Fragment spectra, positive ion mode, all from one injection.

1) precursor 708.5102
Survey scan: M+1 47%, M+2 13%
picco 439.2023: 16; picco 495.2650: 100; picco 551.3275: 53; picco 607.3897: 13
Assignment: Tentative formulas, best first: C44H71NO4P+ (96% of fragment height). Retention time: 1301 s. CE 30.

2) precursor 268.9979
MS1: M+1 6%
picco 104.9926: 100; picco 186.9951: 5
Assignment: Probably not a sample metabolite as such: salt cluster ion, C6H9O6Na4+. A better scan would help confirm this. Confidence 0.95. Retention time: 1304 s. CE 30.

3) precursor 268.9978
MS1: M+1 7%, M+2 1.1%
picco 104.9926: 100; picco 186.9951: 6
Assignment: Probably not a sample metabolite as such: salt cluster ion, C6H9O6Na4+. A better scan would help confirm this. Confidence 0.95. Retention time: 1301 s. CE 30.

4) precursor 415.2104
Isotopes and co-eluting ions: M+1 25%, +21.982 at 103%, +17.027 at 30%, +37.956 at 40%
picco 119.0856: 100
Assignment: Best ion formula, uncertain: C24H31O6+. Confidence 0.78. Retention time: 1305 s. CE 30.
Ranked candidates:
Schizandrin, COc1cc2c(c(OC)c1OC)-c1c(cc(OC)c(OC)c1OC)CC(C)(O)C(C)C2 as [M+H-H2O]+ (0.30)
CCc1ccc(C2OC3COC(c4ccc(CC)cc4)OC3C(C(O)CO)O2)cc1 as [M+H]+ (0.06)
Dimethyldibenzylidene sorbitol, Cc1ccc(C2OC3COC(c4ccc(C)c(C)c4)OC3C(C(O)CO)O2)cc1C as [M+H]+ (0.04)
none of these (0.60)
Peaks:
m/z 119.0856 C9H11+

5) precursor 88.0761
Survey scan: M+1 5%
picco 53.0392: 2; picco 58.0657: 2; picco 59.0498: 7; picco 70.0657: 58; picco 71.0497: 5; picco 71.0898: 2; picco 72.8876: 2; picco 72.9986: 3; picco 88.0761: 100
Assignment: Precursor loses H2O to 70.0657. Low-mass fragments fit 71.0497 C4H7O+, 70.0657 C4H8N+. Retention time: 1302 s. CE 30.

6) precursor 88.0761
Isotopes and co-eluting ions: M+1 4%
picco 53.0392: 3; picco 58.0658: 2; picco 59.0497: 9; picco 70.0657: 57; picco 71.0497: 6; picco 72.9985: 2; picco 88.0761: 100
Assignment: Likely formula C4H9NO ([M+H]+, ion C4H10NO+). Confidence 0.87. Retention time: 1306 s. CE 30.
Ranked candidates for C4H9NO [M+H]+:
3-aminobut-3-en-2-ol, C=C(N)C(C)O (0.12)
1-aminobut-3-en-1-ol, C=CCC(N)O (0.04)
2-methylazetidin-2-ol, CC1(O)CCN1 (0.04)
none of these (0.80)
Peaks:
m/z 53.0392 C4H5+ loss of H2O + NH3
m/z 59.0497 C3H7O+ loss of CH3N
m/z 70.0657 C4H8N+ loss of H2O
m/z 71.0497 C4H7O+ loss of NH3
m/z 88.0761 C4H10NO+ (precursor)

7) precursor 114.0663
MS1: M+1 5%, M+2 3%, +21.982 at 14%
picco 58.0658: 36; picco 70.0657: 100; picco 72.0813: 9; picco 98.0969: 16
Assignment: Likely formula C4H7N3O ([M+H]+, ion C4H8N3O+). Retention time: 1303 s. CE 30.

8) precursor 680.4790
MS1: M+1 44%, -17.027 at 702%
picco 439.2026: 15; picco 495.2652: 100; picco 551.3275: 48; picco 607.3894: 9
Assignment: [M+NH4]+ of C42H63O4P; a weak lead is Tris(2,4-di-tert-butylphenyl)phosphate, CC(C)(C)c1ccc(OP(=O)(Oc2ccc(C(C)(C)C)cc2C(C)(C)C)Oc2ccc(C(C)(C)C)cc2C(C)(C)C)c(C(C)(C)C)c1 or something close to it. Likely class: Organic phosphoric acids and derivatives. Confidence 0.63. Retention time: 1300 s. CE 30.
Ranked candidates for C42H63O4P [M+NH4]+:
Tris(2,4-di-tert-butylphenyl)phosphate, CC(C)(C)c1ccc(OP(=O)(Oc2ccc(C(C)(C)C)cc2C(C)(C)C)Oc2ccc(C(C)(C)C)cc2C(C)(C)C)c(C(C)(C)C)c1 (0.31)
none of these (0.69)
Peaks:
m/z 439.2026 C26H32O4P+
m/z 495.2652 C30H40O4P+
m/z 551.3275 C34H48O4P+

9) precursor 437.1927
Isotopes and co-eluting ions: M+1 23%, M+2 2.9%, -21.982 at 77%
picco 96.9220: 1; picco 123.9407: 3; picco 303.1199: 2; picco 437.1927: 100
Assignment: Best ion formula, uncertain: C24H30NaO6+. A better scan would help confirm this. Retention time: 1302 s. CE 30.

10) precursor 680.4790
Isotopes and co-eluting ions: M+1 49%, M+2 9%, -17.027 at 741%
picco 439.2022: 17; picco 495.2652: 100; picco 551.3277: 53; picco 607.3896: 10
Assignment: [M+NH4]+ of C42H63O4P; a weak lead is Tris(2,4-di-tert-butylphenyl)phosphate, CC(C)(C)c1ccc(OP(=O)(Oc2ccc(C(C)(C)C)cc2C(C)(C)C)Oc2ccc(C(C)(C)C)cc2C(C)(C)C)c(C(C)(C)C)c1 or something close to it. Likely class: Organic phosphoric acids and derivatives. Confidence 0.63. Retention time: 1304 s. CE 30.
Ranked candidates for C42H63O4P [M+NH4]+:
Tris(2,4-di-tert-butylphenyl)phosphate, CC(C)(C)c1ccc(OP(=O)(Oc2ccc(C(C)(C)C)cc2C(C)(C)C)Oc2ccc(C(C)(C)C)cc2C(C)(C)C)c(C(C)(C)C)c1 (0.32)
none of these (0.68)
Peaks:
m/z 439.2022 C26H32O4P+
m/z 495.2652 C30H40O4P+
m/z 551.3277 C34H48O4P+
m/z 607.3896 C38H56O4P+ loss of C4H11N

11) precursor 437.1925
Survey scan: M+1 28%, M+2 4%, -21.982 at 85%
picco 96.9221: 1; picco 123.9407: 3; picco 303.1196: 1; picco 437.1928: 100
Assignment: Best ion formula, uncertain: C24H30NaO6+. A better scan would help confirm this. Retention time: 1306 s. CE 30.

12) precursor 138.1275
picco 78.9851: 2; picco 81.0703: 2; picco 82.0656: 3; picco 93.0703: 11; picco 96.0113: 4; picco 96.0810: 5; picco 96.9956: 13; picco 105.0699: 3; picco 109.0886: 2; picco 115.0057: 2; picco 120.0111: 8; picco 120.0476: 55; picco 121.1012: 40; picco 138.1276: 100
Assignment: The ion is C9H16N+. The spectrum may be mixed. Retention time: 1302 s. CE 30.

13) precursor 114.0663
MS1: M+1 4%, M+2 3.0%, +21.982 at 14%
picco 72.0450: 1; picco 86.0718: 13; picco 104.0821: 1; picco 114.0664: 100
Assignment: [M+H]+ of C4H7N3O; probably Creatinine, CN1CC(=O)NC1=N or a near isomer. Confidence 0.71. Retention time: 1301 s. CE 30.
Ranked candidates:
Creatinine, CN1CC(=O)NC1=N as [M+H]+ (0.36)
Creatine, CN(CC(=O)O)C(=N)N as [M+H-H2O]+ (0.05)
none of these (0.59)
Peaks:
m/z 72.0450 C3H6NO+ loss of CH2N2
m/z 86.0718 C3H8N3+ loss of CO
m/z 114.0664 C4H8N3O+ (precursor)

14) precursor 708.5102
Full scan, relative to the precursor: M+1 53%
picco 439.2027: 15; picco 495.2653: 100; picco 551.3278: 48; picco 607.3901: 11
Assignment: Tentative formulas, best first: C44H71NO4P+ (96% of fragment height). Retention time: 1305 s. CE 30.

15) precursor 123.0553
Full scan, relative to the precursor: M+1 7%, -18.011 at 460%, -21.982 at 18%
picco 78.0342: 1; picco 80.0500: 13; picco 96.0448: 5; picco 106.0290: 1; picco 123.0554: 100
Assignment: [M+H]+ of C6H6N2O; best candidate, uncertain: Nicotinamide, NC(=O)c1cccnc1. Likely class: Pyridines and derivatives. Confidence 0.64. Retention time: 1304 s. CE 30.
Ranked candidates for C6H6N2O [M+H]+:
Nicotinamide, NC(=O)c1cccnc1 (0.64)
none of these (0.36)
Peaks:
m/z 80.0500 C5H6N+ loss of HNCO
m/z 96.0448 C5H6NO+ loss of HCN
m/z 106.0290 C6H4NO+ loss of NH3
m/z 123.0554 C6H7N2O+ (precursor)

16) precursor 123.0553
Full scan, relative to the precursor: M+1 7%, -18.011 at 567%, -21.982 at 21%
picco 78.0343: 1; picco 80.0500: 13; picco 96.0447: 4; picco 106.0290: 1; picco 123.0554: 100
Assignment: [M+H]+ of C6H6N2O; best candidate, uncertain: Nicotinamide, NC(=O)c1cccnc1. Likely class: Pyridines and derivatives. Confidence 0.65. Retention time: 1300 s. CE 30.
Ranked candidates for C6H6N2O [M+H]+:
Nicotinamide, NC(=O)c1cccnc1 (0.65)
none of these (0.35)
Peaks:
m/z 78.0343 C5H4N+ loss of CH3NO
m/z 80.0500 C5H6N+ loss of HNCO
m/z 96.0447 C5H6NO+ loss of HCN
m/z 106.0290 C6H4NO+ loss of NH3
m/z 123.0554 C6H7N2O+ (precursor)

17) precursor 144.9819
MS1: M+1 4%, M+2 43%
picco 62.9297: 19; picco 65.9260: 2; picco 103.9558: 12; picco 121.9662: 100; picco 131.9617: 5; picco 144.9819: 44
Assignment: Likely inorganic or metal-containing ion. Confidence 0.80. Retention time: 1303 s. CE 30.

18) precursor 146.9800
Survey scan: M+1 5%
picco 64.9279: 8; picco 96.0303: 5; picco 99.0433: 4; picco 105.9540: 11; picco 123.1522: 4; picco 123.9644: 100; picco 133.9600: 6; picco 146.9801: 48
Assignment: Probably not a sample metabolite as such: magnesium adduct ion, MgC2H4N2O2Cl+. Confidence 0.69. Retention time: 1300 s. CE 30.

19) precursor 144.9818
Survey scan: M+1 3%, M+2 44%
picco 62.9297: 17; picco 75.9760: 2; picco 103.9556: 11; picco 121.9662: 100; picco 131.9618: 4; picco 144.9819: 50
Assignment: Likely inorganic or metal-containing ion. Confidence 0.80. Retention time: 1299 s. CE 30.

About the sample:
Species: Mus musculus
Instrument: Thermo Q Exactive HF-X Orbitrap
Method: HILIC positive mode
Extract: acetonitrile/methanol/water 4/4/2
Genotype: hepatic Pptc7 knockout
Treatment: fasting 18 h
Material: Liver
This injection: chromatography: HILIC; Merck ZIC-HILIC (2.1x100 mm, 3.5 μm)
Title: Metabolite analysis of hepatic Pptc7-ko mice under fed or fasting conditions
